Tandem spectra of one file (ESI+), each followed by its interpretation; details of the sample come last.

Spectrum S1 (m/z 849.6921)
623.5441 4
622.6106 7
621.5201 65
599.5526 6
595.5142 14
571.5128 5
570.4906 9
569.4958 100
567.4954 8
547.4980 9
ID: The ion is C53H94NaO6+. This scan alone may not settle the call. Eluted at 26.8 min.

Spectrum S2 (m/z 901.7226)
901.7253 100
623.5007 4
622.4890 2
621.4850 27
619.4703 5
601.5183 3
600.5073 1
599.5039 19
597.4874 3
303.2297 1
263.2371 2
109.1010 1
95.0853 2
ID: Tentative composition C57H98NaO6+. Eluted at 26.9 min.
Assigned peaks: 901.7253 = C57H98NaO6+ precursor; 599.5039 = C39H67O4+; 303.2297 = C18H32NaO2+; 263.2371 = C18H31O+; 109.1010 = C8H13+; 95.0853 = C7H11+

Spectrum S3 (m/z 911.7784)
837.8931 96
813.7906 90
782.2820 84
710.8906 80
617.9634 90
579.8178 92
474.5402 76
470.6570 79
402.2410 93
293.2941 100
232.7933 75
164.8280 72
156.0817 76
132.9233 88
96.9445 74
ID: Tentative composition C57H103N2O6+. Another ion of the same compound would help confirm this. Eluted at 26.8 min.

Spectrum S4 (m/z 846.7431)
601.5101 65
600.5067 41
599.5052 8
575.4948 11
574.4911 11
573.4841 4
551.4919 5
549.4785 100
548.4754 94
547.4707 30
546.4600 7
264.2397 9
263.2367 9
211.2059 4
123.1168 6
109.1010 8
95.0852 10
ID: The ion is C53H98NO6+. The selected precursor is its M+2 isotope peak. Eluted at 26.8 min.

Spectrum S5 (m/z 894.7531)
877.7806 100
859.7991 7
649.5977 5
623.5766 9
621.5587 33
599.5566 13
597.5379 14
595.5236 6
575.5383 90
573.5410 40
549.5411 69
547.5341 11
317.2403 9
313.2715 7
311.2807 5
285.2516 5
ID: Tentative composition C57H100NO6+. Class: Glycerolipids. (p = 0.87). Eluted at 26.9 min.
Assigned peaks: 623.5766 = C43H75O2+; 621.5587 = C43H73O2+; 599.5566 = C44H71+; 575.5383 = C38H71O3+; 573.5410 = C42H69+; 549.5411 = C40H69+

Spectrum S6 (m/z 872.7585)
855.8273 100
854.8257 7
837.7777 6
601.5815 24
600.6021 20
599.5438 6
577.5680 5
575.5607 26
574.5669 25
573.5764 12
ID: Tentative composition C55H100NO6+. The selected precursor is its M+2 isotope peak. Eluted at 26.8 min.

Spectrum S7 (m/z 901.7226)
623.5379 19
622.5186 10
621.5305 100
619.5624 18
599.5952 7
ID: The ion is C57H98NaO6+. This scan alone may not settle the call. Eluted at 26.9 min.

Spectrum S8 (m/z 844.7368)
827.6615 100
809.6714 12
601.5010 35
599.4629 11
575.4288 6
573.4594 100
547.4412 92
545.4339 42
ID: Tentative composition C53H98NO6+. This scan alone may not settle the call. Some main peaks are unassigned, so the spectrum may be mixed. Eluted at 26.7 min.

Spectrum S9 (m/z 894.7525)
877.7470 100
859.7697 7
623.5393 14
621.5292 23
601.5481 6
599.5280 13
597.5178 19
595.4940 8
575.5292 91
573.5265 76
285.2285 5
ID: The ion is C57H100NO6+. (p = 0.91). Eluted at 26.7 min.
Assigned peaks: 623.5393 = C42H71O3+; 599.5280 = C39H69NO3+•; 595.4940 = C36H67O6+; 575.5292 = C37H69NO3+•; 573.5265 = C41H67N+•

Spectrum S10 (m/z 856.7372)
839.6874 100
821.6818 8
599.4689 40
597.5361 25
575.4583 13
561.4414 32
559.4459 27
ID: Tentative composition C54H98NO6+. Some main peaks are unassigned, so the spectrum may be mixed. Eluted at 26.7 min.

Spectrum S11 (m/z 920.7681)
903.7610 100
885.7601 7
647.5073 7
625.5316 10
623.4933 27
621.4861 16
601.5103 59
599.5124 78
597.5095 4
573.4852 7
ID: The ion is C59H102NO6+. Eluted at 26.8 min.

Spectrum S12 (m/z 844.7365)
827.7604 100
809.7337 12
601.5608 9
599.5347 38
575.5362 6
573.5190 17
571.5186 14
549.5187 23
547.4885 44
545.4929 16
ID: Tentative composition C53H98NO6+. Eluted at 26.8 min.

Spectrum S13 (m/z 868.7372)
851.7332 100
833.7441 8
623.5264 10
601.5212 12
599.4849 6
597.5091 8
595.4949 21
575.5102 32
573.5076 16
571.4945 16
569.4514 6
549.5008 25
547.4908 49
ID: Tentative composition C55H98NO6+. Class: Glycerolipids. (p = 0.84). Eluted at 26.6 min.
Assigned peaks: 851.7332 = C55H97NO5+•; 601.5212 = C39H69O4+; 597.5091 = C36H69O6+; 573.5076 = C34H69O6+; 571.4945 = C34H67O6+; 549.5008 = C39H65O+; 547.4908 = C32H67O6+

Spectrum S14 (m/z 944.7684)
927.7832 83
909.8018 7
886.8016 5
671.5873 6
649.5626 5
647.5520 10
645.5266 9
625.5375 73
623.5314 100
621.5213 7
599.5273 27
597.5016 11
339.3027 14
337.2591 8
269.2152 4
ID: The ion is C61H102NO6+. This scan alone may not settle the call. Eluted at 26.7 min.

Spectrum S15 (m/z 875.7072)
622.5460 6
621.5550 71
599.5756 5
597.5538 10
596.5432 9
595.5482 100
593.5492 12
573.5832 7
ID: The ion is C55H96NaO6+. This scan alone may not settle the call. Eluted at 26.8 min.

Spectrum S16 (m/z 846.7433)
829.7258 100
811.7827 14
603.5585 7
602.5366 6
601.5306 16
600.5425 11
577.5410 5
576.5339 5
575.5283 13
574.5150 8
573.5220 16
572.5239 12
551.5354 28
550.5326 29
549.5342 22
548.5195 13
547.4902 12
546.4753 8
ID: Tentative composition C53H98NO6+. The selected precursor is its M+2 isotope peak. Eluted at 26.9 min.

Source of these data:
Organism: Homo sapiens
Instrument: LTQ Velos ETD
Material: blood plasma
Clinical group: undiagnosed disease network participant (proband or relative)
Method: LC-MS/MS lipidomics positive mode
Project: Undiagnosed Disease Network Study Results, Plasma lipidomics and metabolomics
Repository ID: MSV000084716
